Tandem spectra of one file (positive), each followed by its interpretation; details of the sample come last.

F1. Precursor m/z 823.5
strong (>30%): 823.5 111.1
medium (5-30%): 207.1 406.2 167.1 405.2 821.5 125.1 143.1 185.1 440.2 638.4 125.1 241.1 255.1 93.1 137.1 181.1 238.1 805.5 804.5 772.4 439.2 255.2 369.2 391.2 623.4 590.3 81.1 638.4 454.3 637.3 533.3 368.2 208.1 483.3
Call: Ion formula probably C44H71O14+. Observed at 251 s.

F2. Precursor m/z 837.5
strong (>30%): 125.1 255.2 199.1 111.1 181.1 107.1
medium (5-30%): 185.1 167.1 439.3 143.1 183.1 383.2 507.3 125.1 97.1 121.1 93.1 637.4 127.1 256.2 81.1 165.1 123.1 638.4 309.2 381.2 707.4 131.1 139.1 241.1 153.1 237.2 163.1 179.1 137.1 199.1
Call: Ion formula probably C45H73O14+. Observed at 257 s.
Candidates for C45H72O14 [M+H]+, with the chance of each: 11% CCC1CC2CCC(O2)C(C)C(=O)OC(C)CC2CCC(O2)C(C)C(=O)OC(C(C)C(=O)O)CC2CCC(O2)C(C)C(=O)OC(C(C)C)CC2CCC(O2)C(C)C(=O)O1 (in silico); 5% CCC1CC2CCC(O2)C(C)C(=O)OC(C)CC2CCC(O2)C(C)C(=O)OC(C(C)C)CC2CCC(O2)C(C)C(=O)OC(C(C)C)CC2CCC(O2)C(C(=O)O)C(=O)O1 (in silico); 84% none of these

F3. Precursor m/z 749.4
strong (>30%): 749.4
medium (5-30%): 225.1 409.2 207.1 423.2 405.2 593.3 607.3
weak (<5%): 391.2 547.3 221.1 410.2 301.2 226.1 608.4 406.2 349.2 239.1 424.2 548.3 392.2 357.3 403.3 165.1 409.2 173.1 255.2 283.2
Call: Likely formula C39H66O12 ([M+Na]+, ion C39H66NaO12+). Class: Carboxylic acids and derivatives. Observed at 271 s.

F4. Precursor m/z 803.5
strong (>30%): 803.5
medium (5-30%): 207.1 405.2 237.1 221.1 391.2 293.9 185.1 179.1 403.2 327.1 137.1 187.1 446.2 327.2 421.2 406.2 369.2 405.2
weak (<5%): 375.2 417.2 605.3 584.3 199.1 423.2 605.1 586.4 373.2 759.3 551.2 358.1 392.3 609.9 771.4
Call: Likely formula C42H68O13 ([M+Na]+, ion C42H68NaO13+). Class: Macrolides and analogues. A better scan would help confirm this. Observed at 301 s.

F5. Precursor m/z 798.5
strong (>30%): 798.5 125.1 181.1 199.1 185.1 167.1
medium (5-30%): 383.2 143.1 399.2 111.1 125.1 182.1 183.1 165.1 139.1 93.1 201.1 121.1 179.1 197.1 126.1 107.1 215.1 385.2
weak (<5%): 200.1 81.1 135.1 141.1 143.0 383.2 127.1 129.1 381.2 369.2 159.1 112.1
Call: Ion formula probably C42H72NO13+. Class: Macrolides and analogues. Observed at 284 s.

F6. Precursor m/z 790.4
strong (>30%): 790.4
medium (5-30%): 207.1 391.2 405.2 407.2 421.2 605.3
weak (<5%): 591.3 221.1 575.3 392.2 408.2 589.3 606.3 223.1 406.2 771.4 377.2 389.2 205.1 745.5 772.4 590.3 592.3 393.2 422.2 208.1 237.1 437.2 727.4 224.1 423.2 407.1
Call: Likely formula C41H66O13 ([M+Na]+, ion C41H66NaO13+). Class: Macrolides and analogues. The selected precursor is its M+1 isotope peak. Observed at 278 s.

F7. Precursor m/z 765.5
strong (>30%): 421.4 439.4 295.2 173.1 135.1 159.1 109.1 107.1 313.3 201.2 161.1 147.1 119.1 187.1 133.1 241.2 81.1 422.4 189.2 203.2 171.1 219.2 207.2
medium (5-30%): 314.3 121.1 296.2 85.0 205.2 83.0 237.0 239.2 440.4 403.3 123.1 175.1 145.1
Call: Ion formula probably C42H69O12+. Observed at 186 s.

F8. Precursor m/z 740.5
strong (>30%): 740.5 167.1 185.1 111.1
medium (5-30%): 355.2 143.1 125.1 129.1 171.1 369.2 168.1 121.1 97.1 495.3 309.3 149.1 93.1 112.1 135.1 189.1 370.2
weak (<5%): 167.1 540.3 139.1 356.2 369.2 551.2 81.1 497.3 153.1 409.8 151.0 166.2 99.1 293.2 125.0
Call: Ion formula probably C39H66NO12+. Observed at 291 s.

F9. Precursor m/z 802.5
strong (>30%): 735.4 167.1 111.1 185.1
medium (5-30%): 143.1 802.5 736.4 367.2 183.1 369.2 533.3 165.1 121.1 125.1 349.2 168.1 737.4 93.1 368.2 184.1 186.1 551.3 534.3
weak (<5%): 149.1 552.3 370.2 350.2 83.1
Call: Ion formula probably C41H72NO14+. Observed at 244 s.

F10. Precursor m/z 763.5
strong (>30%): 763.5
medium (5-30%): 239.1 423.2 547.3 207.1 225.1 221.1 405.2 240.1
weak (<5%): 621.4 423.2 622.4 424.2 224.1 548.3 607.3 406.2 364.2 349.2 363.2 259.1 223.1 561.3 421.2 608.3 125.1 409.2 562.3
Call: Ion formula probably C40H68NaO12+. Observed at 280 s.

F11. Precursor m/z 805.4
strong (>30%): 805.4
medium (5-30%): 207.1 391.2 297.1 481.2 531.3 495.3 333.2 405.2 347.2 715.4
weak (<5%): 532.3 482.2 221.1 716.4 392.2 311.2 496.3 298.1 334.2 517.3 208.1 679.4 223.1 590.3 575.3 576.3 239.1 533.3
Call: Likely formula C41H66O14 ([M+Na]+, ion C41H66NaO14+). Observed at 258 s.
Candidates for C41H66O14 [M+Na]+, with the chance of each: 9% CCC1CC2CCC(O2)C(C)C(=O)OC(C)CC2CCC(O2)C(C)C(=O)OC(C)CC2CCC(O2)C(CO)C(=O)OC(C)CC2CCC(O2)C(CO)C(=O)O1 (in silico); 3% CCC1CC2CCC(O2)C(C)C(=O)OC(C)CC2CCC(O2)C(C)C(=O)OC(C)CC2CCC(O2)C(C)C(=O)OC(C)CC2OC(C(C)C(=O)O1)C(O)C2O (in silico); 88% none of these

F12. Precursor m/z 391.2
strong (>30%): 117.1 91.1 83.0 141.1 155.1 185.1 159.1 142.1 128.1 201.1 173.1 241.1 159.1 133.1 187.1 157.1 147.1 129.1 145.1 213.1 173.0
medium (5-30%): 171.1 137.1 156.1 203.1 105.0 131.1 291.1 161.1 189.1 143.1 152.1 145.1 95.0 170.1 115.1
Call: Ion formula probably C21H27O7+. Observed at 194 s.

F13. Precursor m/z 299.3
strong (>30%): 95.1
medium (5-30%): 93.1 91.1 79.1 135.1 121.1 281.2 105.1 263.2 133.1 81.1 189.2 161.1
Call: Likely formula C18H34O3 ([M+H]+, ion C18H35O3+). Observed at 208 s.

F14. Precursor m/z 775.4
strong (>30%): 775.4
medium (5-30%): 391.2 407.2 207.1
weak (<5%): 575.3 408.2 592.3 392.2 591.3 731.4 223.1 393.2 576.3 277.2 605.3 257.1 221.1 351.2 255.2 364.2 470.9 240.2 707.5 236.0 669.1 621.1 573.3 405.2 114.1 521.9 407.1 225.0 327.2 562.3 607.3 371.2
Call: Likely formula C40H64O13 ([M+Na]+, ion C40H64NaO13+). Class: Macrolides and analogues. A better scan would help confirm this. Observed at 267 s.

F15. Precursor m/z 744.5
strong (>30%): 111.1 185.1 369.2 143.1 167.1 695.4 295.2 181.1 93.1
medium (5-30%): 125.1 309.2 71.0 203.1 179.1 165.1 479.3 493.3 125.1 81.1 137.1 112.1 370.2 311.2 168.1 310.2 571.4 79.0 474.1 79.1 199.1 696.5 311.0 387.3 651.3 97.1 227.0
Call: Ion formula probably C39H70NO12+. This ion alone may not settle the call. Observed at 273 s.

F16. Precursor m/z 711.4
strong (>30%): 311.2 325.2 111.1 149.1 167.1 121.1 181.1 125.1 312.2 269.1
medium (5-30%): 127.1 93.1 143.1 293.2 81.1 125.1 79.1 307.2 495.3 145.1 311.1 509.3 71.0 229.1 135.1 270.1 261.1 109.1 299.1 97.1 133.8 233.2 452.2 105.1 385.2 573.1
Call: Ion formula probably C38H63O12+. Observed at 254 s.

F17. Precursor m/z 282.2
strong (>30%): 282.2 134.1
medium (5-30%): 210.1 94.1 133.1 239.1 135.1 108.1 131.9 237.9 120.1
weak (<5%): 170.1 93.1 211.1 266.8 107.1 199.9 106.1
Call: Tentatively DBDPA, CC(C)(C)c1ccc(Nc2ccc(C(C)(C)C)cc2)cc1 (C20H27N, [M+H]+). A better scan would help confirm this. Observed at 284 s.
Candidates for C20H27N [M+H]+, with the chance of each: 62% DBDPA, CC(C)(C)c1ccc(Nc2ccc(C(C)(C)C)cc2)cc1; 38% none of these

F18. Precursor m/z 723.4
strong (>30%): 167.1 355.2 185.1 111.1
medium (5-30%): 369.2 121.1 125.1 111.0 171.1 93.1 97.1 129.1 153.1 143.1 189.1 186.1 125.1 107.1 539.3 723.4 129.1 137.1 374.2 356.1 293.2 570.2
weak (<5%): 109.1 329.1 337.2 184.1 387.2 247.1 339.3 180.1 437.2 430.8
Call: Likely formula C39H62O12 ([M+H]+, ion C39H63O12+). Class: Macrolides and analogues. Observed at 290 s.
Candidates for C39H62O12 [M+H]+, with the chance of each: 5% CCC1CC2CCC(O2)C(=O)OC(C)CC2CCC(O2)C(C)C(=O)OC(C)CC2CCC(O2)C(C)C(=O)OC(C)CC2CCC(O2)C(C)C(=O)O1 (in silico); 5% CCC1OC(=O)C(C)C2CCC(CC(C)OC(=O)C(C)C3CCC(CC(C)OC(=O)C(C)C4CCC(CC(C)OC(=O)C(C)C5CC1O5)O4)O3)O2 (in silico); 4% CC1CC2CCC(O2)C(C)C(=O)OC(C)CC2CC(O2)C(C)C(=O)OC(C)CC2CCC(O2)C(C)C(=O)OC(C)CC2CCC(O2)C(C)C(=O)O1 (in silico); 86% none of these

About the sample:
Instrument: Maxis II HD Bruker q-TOF
Run type: standard
Data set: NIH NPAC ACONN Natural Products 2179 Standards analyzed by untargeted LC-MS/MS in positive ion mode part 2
